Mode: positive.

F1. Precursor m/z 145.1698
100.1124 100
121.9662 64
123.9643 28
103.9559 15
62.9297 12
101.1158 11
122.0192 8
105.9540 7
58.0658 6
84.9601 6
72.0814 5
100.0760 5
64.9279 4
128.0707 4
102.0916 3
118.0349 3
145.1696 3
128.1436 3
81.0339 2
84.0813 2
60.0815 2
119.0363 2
Losses from the precursor: C2H7N to 100.1124. C8H21N2+; most likely C8H20N2 as [M+H]+. No structure assigned. Some main peaks are unassigned, so the spectrum may be mixed. It comes off at 3.9 min.

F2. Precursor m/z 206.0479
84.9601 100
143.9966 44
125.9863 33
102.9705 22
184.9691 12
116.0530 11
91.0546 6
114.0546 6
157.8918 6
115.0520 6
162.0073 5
Small ions: 114.0546 C5H8NO2+, 91.0546 C7H7+. It comes off at 2.2 min.

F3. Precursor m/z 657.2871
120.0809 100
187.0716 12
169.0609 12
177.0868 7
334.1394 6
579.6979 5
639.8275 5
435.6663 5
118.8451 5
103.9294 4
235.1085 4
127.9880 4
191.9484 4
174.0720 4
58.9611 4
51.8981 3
Small ions: 169.0609 C7H9N2O3+, 120.0809 C8H10N+. Commonly read as 120.0809 (phenylalanine immonium), though other structures fit. It comes off at 3.0 min.

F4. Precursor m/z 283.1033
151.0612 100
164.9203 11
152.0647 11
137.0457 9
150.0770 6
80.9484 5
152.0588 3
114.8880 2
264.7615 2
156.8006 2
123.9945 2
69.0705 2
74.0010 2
Losses from the precursor: C5H8O4 to 151.0612. C11H15N4O5+; most likely C11H14N4O5 as [M+H]+. No structure assigned. (p = 0.74). It comes off at 0.5 min.
Chance of each structure for C11H14N4O5 [M+H]+: 20% 1-Methylinosine, Cn1cnc2c(ncn2C2OC(CO)C(O)C2O)c1=O; 15% 6-O-methylinosine, COc1ncnc2c1ncn2C1OC(CO)C(O)C1O; 3% Cn1cnc(=O)c2ncn(C3OC(CO)C(O)C3O)c21; 3% dehydrocoformycin, O=C1CNC=Nc2c1ncn2C1OC(CO)C(O)C1O; 59% other

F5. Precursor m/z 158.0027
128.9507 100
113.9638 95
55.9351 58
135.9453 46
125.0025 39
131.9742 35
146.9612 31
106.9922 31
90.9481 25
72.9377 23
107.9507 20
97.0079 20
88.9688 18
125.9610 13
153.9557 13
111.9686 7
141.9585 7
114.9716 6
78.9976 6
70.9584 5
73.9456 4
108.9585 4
Likely inorganic or metal-containing ion. (p = 0.80). It comes off at 8.9 min.

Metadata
Organism: Homo sapiens
Mass spectrometer: Q Exactive
Sample: material: blood plasma
Data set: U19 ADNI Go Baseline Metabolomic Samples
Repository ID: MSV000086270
